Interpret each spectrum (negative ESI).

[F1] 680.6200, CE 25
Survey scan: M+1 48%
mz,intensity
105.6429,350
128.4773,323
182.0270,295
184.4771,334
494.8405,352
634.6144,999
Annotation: Composition C42H82NO5-; not identified further. A better scan would help confirm this. Much of the strong signal is not assigned to this ion. RT = 14.9 min

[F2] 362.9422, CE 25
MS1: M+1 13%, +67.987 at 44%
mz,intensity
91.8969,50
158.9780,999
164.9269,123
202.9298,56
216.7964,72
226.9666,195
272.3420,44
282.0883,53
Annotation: Reads as inorganic or metal-containing ion. Confidence 0.80. RT = 14.9 min

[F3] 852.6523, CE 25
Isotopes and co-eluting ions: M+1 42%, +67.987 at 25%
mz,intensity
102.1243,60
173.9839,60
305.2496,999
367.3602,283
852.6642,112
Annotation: Probably PE 44:3, C49H92NO8P, as [M-H]-. Confidence 0.81. RT = 14.9 min.
Peaks: 305.2496 C20H33O2-; 367.3602 C24H47O2-

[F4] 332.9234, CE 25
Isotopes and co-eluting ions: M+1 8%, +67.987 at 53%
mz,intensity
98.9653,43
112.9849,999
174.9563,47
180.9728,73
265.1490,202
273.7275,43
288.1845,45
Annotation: Reads as inorganic or metal-containing ion. A better scan would help confirm this. Confidence 0.78. RT = 14.9 min

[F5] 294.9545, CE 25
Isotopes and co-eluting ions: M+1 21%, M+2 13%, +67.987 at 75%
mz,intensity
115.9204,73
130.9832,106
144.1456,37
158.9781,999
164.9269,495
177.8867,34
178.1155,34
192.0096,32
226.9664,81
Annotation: Reads as inorganic or metal-containing ion. Confidence 0.80. RT = 14.9 min

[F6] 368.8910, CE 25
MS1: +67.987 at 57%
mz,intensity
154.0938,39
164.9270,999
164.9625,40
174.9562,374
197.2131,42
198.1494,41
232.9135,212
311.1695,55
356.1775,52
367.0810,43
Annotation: Reads as inorganic or metal-containing ion. Confidence 0.80. RT = 14.9 min

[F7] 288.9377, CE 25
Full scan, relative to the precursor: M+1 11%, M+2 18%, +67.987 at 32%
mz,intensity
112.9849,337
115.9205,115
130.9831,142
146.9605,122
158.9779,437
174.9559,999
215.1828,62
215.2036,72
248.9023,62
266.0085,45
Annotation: Reads as inorganic or metal-containing ion. Confidence 0.80. RT = 14.9 min

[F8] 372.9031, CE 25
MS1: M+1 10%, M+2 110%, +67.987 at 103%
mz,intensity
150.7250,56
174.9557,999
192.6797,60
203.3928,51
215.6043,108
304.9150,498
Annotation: Reads as inorganic or metal-containing ion. A better scan would help confirm this. Confidence 0.78. RT = 14.9 min

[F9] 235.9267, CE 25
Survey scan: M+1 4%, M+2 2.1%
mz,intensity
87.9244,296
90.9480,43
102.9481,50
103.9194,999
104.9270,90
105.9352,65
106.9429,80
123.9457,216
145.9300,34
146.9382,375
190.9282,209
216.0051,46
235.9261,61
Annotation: Reads as inorganic or metal-containing ion. Confidence 0.80. RT = 14.9 min

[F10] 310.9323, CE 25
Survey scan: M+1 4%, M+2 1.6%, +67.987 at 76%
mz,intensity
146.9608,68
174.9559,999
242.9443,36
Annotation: Reads as inorganic or metal-containing ion. Confidence 0.80. RT = 14.9 min

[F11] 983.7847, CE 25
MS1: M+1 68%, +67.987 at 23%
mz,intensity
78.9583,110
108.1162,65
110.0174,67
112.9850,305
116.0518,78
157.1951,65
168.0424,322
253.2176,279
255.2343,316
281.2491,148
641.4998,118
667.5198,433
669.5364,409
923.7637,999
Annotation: Best ion formula, uncertain: C56H108N2O9P-. Confidence 0.66. RT = 14.9 min.
Ranked candidates for C55H107N2O7P [M+HCOO]-: CCCCCCCCC=CCCCCCC(=O)NC(COP(=O)([O-])OCC[N+](C)(C)C)C(C=CCCCCCCCCCCCCC)OC(=O)CCCCCCCCCCCCCCC: 0.10; CCCCCCC=CCCCCCCCCCC(=O)NC(COP(=O)([O-])OCC[N+](C)(C)C)C(C=CCCCCCCCCCCC)OC(=O)CCCCCCCCCCCCCCC: 0.09; CCCCCCCCCC=CCCCCCC(=O)NC(COP(=O)([O-])OCC[N+](C)(C)C)C(C=CCCCCCCCCCCCC)OC(=O)CCCCCCCCCCCCCCC: 0.06; something else: 0.75
Peaks: 78.9583 O3P-; 116.0518 C8H6N-; 168.0424 C8H8O4-•; 253.2176 C16H29O2-; 255.2343 C16H31O2-; 281.2491 C18H33O2-; 667.5198 C38H72N2O5P-; 669.5364 C38H74N2O5P-; 923.7637 C54H104N2O7P-

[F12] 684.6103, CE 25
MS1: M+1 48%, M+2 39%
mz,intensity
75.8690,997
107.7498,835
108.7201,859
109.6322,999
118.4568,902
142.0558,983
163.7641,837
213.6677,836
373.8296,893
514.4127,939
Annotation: Best ion formula, uncertain: C42H83ClNO3-. This ion alone may not settle the call. Much of the strong signal is not assigned to this ion. RT = 14.9 min

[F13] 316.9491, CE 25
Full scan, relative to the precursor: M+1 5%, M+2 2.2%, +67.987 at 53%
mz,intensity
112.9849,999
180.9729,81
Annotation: Reads as inorganic or metal-containing ion. Confidence 0.80. RT = 14.9 min

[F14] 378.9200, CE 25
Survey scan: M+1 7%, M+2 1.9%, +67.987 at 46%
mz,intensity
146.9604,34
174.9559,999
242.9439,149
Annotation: Reads as inorganic or metal-containing ion. Confidence 0.80. RT = 14.9 min

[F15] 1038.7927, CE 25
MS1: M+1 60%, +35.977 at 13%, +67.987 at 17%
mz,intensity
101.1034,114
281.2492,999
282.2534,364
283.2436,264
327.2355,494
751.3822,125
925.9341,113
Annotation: [M-H]- of C63H110NO8P; a weak lead is CCC=CCC=CCC=CCC=CCC=CCC=CCCC(=O)OC(COC=CCCCCCCCCC=CCCCCCCCC)COP(=O)(O)OCCNC(=O)CCCCCCCCCCCCCCC or something close to it. Class: Glycerophospholipids. Confidence 0.52. RT = 14.9 min.
Peaks: 281.2492 C18H33O2-; 283.2436 C21H31-

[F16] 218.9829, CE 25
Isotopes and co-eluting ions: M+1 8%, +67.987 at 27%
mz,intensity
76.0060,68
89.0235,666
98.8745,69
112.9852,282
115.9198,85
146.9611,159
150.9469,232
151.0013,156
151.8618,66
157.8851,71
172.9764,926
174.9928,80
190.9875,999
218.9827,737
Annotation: Reads as inorganic or metal-containing ion. Confidence 0.80. RT = 15.0 min

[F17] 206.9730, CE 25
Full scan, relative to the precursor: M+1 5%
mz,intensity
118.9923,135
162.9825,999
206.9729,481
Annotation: Reads as inorganic or metal-containing ion. Confidence 0.80. RT = 15.0 min

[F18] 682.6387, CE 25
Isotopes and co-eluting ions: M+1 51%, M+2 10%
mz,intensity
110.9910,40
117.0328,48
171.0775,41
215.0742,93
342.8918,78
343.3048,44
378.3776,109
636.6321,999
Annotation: Best ion formula, uncertain: C42H84NO5-. A better scan would help confirm this. Confidence 0.89. RT = 15.0 min.
Peaks: 636.6321 C41H82NO3-

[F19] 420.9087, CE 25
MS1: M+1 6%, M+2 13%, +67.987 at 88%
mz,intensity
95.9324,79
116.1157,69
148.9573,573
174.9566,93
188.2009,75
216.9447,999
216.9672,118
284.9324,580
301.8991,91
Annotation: Reads as inorganic or metal-containing ion. Confidence 0.80. RT = 15.0 min

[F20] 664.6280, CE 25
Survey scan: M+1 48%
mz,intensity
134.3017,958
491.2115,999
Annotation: Best ion formula, uncertain: C42H82NO4-. This ion alone may not settle the call. Much of the strong signal is not assigned to this ion. RT = 15.0 min

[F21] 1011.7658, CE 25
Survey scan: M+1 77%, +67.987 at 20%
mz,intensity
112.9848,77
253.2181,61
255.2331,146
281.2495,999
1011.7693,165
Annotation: Likely formula C58H109O11P ([M-H]-, ion C58H108O11P-). Class: Glycerophospholipids. Confidence 0.87. RT = 15.0 min.
Ranked candidates for C58H109O11P [M-H]-: CCCCCCCCC=CCCCCCCCC(=O)OCC(COP(=O)(O)OCC(CO)OC(=O)CCCCCCCCCCCCCCC)OC(=O)CCCCCCCC=CCCCCCCCC: 0.14; CCCCCCC=CCCCCCCCC(=O)OCC(COP(=O)(O)OCC(CO)OC(=O)CCCCCCCCCCCCCCCCC)OC(=O)CCCCCCCC=CCCCCCCCC: 0.09; CCCCCCCCC=CCCCCCCCC(=O)OCC(COP(=O)(O)OCC(O)COC(=O)CCCCCCCCCCCCCCC)OC(=O)CCCCCCCC=CCCCCCCCC: 0.06; something else: 0.71
Peaks: 253.2181 C16H29O2-; 255.2331 C16H31O2-; 281.2495 C18H33O2-; 1011.7693 C58H108O11P- precursor

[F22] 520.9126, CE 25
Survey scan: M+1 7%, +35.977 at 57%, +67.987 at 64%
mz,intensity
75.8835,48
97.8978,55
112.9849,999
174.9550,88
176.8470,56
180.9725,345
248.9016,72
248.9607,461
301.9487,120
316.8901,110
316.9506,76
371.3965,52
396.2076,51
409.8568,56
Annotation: Reads as inorganic or metal-containing ion. Confidence 0.80. RT = 15.0 min

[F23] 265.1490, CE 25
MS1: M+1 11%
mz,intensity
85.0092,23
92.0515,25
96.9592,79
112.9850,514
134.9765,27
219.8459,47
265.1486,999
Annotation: Best ion formula, uncertain: C12H25O4S-. RT = 15.0 min

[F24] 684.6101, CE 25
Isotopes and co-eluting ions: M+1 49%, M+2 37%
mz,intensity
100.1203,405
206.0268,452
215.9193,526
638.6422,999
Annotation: Composition C42H83ClNO3-; not identified further. This ion alone may not settle the call. Much of the strong signal is not assigned to this ion. RT = 15.0 min

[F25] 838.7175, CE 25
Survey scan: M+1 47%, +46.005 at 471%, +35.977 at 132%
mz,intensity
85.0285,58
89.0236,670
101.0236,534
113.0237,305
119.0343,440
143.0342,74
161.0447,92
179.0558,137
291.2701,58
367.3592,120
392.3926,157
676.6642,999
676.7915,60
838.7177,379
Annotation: Likely formula C50H97NO8 ([M-H]-, ion C50H96NO8-). RT = 15.1 min

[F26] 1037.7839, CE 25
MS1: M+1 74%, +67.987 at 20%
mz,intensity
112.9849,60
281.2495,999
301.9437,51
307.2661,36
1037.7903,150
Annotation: Best ion formula, uncertain: C60H110O11P-. A better scan would help confirm this. Confidence 0.72. RT = 15.1 min.
Ranked candidates for C60H111O11P [M-H]-: CCCCCCCCC=CCCCCCCCC(=O)OCC(O)COP(=O)(O)OCC(COC(=O)CCCCCCCC=CCCCCCCCC)OC(=O)CCCCCCCC=CCCCCCCCC: 0.29; something else: 0.71
Peaks: 281.2495 C18H33O2-; 1037.7903 C60H110O11P- precursor

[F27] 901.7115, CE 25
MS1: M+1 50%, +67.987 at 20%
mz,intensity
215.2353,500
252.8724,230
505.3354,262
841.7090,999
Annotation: Probably PC O-42:2, C50H98NO7P, as [M+HCOO]-. The selected precursor is its M+1 isotope peak. Confidence 0.86. RT = 15.1 min

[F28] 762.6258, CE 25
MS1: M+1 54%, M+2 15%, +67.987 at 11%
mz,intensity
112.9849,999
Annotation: Composition C44H85NNaO7-; not identified further. This ion alone may not settle the call. RT = 15.1 min

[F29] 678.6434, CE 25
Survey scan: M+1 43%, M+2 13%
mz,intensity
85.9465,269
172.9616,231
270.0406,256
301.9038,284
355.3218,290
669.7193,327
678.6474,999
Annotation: Reads as inorganic or metal-containing ion. Confidence 0.65. RT = 15.1 min

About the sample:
Organism or sample type: Homo sapiens
Instrument: ABI Sciex 6600 TripleTOF
Preparation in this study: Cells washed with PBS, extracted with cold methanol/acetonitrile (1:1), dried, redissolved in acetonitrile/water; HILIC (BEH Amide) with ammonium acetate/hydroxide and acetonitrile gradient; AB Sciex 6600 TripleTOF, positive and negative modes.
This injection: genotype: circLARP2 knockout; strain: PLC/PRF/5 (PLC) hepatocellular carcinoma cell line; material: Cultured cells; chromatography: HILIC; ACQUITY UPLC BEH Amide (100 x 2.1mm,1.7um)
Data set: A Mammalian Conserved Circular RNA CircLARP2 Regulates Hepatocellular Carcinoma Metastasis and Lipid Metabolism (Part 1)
